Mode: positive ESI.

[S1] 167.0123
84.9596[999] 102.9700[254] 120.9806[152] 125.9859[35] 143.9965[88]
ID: Likely inorganic or metal-containing ion. Estimated probability 0.80. Retention 3.9 min.

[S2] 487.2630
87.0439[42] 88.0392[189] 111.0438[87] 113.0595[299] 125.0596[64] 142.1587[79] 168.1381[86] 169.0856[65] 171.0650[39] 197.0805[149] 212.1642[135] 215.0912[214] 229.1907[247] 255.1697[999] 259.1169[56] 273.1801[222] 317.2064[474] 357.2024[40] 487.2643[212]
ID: Ion formula probably C23H39N2O9+. Estimated probability 0.51. Retention 3.9 min.
Assigned peaks: m/z 487.2643 precursor | m/z 357.2024 C17H29N2O6+ | m/z 317.2064 C15H29N2O5+ | m/z 273.1801 C13H25N2O4+ | m/z 259.1169 C12H19O6+ | m/z 255.1697 C13H23N2O3+ | m/z 229.1907 C12H25N2O2+ | m/z 215.0912 C10H15O5+ | m/z 212.1642 C12H22NO2+ | m/z 197.0805 C10H13O4+ | m/z 169.0856 C9H13O3+ | m/z 168.1381 C10H18NO+ | m/z 142.1587 C9H20N+ | m/z 125.0596 C7H9O2+ | m/z 113.0595 C6H9O2+ | m/z 111.0438 C6H7O2+ | m/z 88.0392 C3H6NO2+ | m/z 87.0439 C4H7O2+

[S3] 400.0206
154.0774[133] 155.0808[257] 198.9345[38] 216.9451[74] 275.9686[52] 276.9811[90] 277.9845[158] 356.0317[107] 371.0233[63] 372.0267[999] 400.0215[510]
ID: Neutral losses: CO to 372.0267, CO2 to 356.0317. Retention 3.9 min.

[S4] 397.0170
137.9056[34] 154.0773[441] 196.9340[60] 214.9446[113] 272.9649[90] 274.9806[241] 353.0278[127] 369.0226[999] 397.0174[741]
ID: Candidate ion formulas, none certain: C19H14BrN2O3+, score 0.32. Neutral losses: CO to 369.0226, CO2 to 353.0278. Retention 4.0 min.

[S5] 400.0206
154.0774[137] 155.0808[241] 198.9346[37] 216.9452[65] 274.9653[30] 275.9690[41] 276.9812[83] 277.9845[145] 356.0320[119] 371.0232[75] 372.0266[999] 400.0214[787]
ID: Neutral losses: CO to 372.0266, CO2 to 356.0320. Retention 4.0 min.

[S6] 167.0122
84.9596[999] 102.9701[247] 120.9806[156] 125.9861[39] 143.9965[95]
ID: Likely inorganic or metal-containing ion. Estimated probability 0.80. Retention 4.1 min.

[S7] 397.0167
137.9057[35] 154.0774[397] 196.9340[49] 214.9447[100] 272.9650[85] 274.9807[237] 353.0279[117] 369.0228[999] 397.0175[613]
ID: Candidate ion formulas, none certain: C19H14BrN2O3+, score 0.23. Neutral losses: CO to 369.0228, CO2 to 353.0279. Retention 4.1 min.

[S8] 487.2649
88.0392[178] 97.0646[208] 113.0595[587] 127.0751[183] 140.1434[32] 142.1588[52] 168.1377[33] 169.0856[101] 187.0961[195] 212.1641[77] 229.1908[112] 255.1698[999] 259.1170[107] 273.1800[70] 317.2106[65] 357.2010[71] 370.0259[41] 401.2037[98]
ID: Ion formula probably C23H39N2O9+. Estimated probability 0.51. Retention 4.1 min.
Assigned peaks: m/z 357.2010 C17H29N2O6+ | m/z 317.2106 C20H29O3+ | m/z 273.1800 C13H25N2O4+ | m/z 259.1170 C12H19O6+ | m/z 255.1698 C13H23N2O3+ | m/z 229.1908 C12H25N2O2+ | m/z 212.1641 C12H22NO2+ | m/z 187.0961 C9H15O4+ | m/z 169.0856 C9H13O3+ | m/z 142.1588 C9H20N+ | m/z 127.0751 C7H11O2+ | m/z 113.0595 C6H9O2+ | m/z 97.0646 C6H9O+ | m/z 88.0392 C3H6NO2+

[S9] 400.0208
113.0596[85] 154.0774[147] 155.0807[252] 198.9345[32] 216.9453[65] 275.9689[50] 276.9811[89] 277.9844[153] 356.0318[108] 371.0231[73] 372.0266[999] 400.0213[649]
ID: Neutral losses: CO to 372.0266, CO2 to 356.0318. By mass alone: 113.0596 C6H9O2+. Retention 4.2 min.

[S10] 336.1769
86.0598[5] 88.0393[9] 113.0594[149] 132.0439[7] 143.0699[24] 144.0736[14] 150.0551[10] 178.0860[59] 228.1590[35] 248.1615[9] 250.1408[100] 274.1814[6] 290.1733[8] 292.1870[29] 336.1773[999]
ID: Ion formula probably C16H27NNaO5+. Estimated probability 0.57. Retention 4.2 min.
Assigned peaks: m/z 336.1773 precursor | m/z 292.1870 C15H27NNaO3+ (CO2 lost) | m/z 290.1733 C15H25NNaO3+ (CH2O2 lost) | m/z 250.1408 C12H21NNaO3+ (C4H6O2 lost) | m/z 248.1615 C13H23NNaO2+ (C3H4O3 lost) | m/z 228.1590 C12H22NO3+ | m/z 178.0860 C10H12NO2+ | m/z 150.0551 C8H8NO2+ | m/z 143.0699 C7H11O3+ | m/z 132.0439 C8H6NO+ | m/z 113.0594 C6H9O2+ | m/z 88.0393 C3H6NO2+

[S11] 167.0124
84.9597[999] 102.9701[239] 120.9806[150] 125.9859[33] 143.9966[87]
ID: Likely inorganic or metal-containing ion. Estimated probability 0.80. Retention 4.2 min.

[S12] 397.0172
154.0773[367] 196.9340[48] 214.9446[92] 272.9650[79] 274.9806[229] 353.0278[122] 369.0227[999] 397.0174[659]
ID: Candidate ion formulas, none certain: C19H14BrN2O3+, score 0.32. Neutral losses: CO to 369.0227, CO2 to 353.0278. Retention 4.2 min.

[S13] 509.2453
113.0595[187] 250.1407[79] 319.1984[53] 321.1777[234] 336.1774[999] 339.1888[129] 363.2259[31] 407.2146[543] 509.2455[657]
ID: Ion C23H38N2NaO9+, likely [M+Na]+ of C23H38N2O9; structure open. This scan alone may not settle the call. Estimated probability 0.72. Retention 4.3 min.
Assigned peaks: m/z 509.2455 precursor | m/z 407.2146 C19H32N2NaO6+ | m/z 339.1888 C15H28N2NaO5+ | m/z 336.1774 C16H27NNaO5+ | m/z 321.1777 C15H26N2NaO4+ | m/z 319.1984 C16H28N2NaO3+ | m/z 250.1407 C12H21NNaO3+ | m/z 113.0595 C6H9O2+

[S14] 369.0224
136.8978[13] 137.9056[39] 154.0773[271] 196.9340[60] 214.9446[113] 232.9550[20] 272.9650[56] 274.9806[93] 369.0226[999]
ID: Likely inorganic or metal-containing ion. Estimated probability 0.80. Retention 4.3 min.

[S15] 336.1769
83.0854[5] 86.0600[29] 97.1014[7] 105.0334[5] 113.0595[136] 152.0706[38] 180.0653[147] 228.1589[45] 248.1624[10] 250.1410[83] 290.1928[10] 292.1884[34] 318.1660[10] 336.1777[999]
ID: Ion formula probably C16H27NNaO5+. Estimated probability 0.70. Retention 4.3 min.
Assigned peaks: m/z 336.1777 precursor | m/z 318.1660 C16H25NNaO4+ (H2O lost) | m/z 292.1884 C15H27NNaO3+ (CO2 lost) | m/z 250.1410 C12H21NNaO3+ (C4H6O2 lost) | m/z 248.1624 C13H23NNaO2+ (C3H4O3 lost) | m/z 228.1589 C12H22NO3+ | m/z 180.0653 C9H10NO3+ | m/z 152.0706 C8H10NO2+ | m/z 113.0595 C6H9O2+ | m/z 97.1014 C7H13+ | m/z 86.0600 C4H8NO+
Ranked candidates for C16H27NO5 [M+Na]+: CC(C)(C)OC(=O)CC1CN(C(=O)OC(C)(C)C)CCC1=O, p=13% | none of these, p=87%

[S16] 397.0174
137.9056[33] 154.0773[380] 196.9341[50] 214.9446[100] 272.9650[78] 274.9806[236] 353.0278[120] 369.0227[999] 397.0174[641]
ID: Candidate ion formulas, none certain: C19H14BrN2O3+, score 0.30. Neutral losses: CO to 369.0227, CO2 to 353.0278. Retention 4.3 min.

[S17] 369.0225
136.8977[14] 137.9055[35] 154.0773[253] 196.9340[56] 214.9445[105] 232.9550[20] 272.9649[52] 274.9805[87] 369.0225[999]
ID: Likely inorganic or metal-containing ion. Estimated probability 0.80. Retention 4.4 min.

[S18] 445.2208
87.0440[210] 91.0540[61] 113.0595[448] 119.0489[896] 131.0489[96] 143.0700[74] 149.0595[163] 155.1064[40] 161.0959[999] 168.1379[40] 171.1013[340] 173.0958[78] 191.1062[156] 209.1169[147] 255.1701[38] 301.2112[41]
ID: Ion C25H33O7+, likely [M+H]+ of C25H32O7; structure open. Likely class: Benzene and substituted derivatives. Estimated probability 0.77. Retention 4.4 min.
Assigned peaks: m/z 209.1169 C12H17O3+ | m/z 191.1062 C12H15O2+ | m/z 173.0958 C12H13O+ | m/z 171.1013 C9H15O3+ | m/z 161.0959 C11H13O+ | m/z 155.1064 C9H15O2+ | m/z 149.0595 C9H9O2+ | m/z 143.0700 C7H11O3+ | m/z 131.0489 C9H7O+ | m/z 119.0489 C8H7O+ | m/z 113.0595 C6H9O2+ | m/z 91.0540 C7H7+ | m/z 87.0440 C4H7O2+
Ranked candidates for C25H32O7 [M+H]+: C=C(C)C(=O)OCC(O)COc1ccc(C(C)(C)c2ccc(OCC(O)CO)cc2)cc1 (in silico), p=11% | CC(C)(c1ccc(OCC(O)COCOCC2CO2)cc1)c1ccc(OCC2CO2)cc1, p=7% | C=CC(=O)OCC(O)COc1ccc(C(C)(C)c2ccc(OCC(O)COC)cc2)cc1, p=3% | none of these, p=79%

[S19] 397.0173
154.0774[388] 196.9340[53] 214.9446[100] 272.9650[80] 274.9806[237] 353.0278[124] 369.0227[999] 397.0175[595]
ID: Candidate ion formulas, none certain: C19H14BrN2O3+, score 0.32. Neutral losses: CO to 369.0227, CO2 to 353.0278. Retention 4.4 min.

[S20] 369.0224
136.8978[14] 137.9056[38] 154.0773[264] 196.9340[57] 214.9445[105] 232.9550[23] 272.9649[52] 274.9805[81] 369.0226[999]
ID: Likely inorganic or metal-containing ion. Estimated probability 0.80. Retention 4.5 min.

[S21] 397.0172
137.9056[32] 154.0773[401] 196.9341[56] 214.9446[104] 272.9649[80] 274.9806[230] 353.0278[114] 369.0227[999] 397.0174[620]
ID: Candidate ion formulas, none certain: C19H14BrN2O3+, score 0.32. Neutral losses: CO to 369.0227, CO2 to 353.0278. Retention 4.5 min.

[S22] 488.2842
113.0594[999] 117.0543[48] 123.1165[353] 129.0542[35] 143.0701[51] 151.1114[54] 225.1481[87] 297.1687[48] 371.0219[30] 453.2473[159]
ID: Ion C24H42NO9+, likely [M+NH4]+ of C24H38O9; structure open. Estimated probability 0.83. Retention 4.6 min.
Assigned peaks: m/z 453.2473 C24H37O8+ (H2O + NH3 lost) | m/z 297.1687 C16H25O5+ | m/z 225.1481 C13H21O3+ | m/z 151.1114 C10H15O+ | m/z 143.0701 C7H11O3+ | m/z 123.1165 C9H15+ | m/z 117.0543 C5H9O3+ | m/z 113.0594 C6H9O2+

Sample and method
Organism: Homo sapiens
Acquired on: Q Exactive
Sample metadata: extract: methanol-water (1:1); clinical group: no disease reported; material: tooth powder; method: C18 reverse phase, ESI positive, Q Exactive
Title: phase2 1000 teeth
Tags: Teeth, Stains
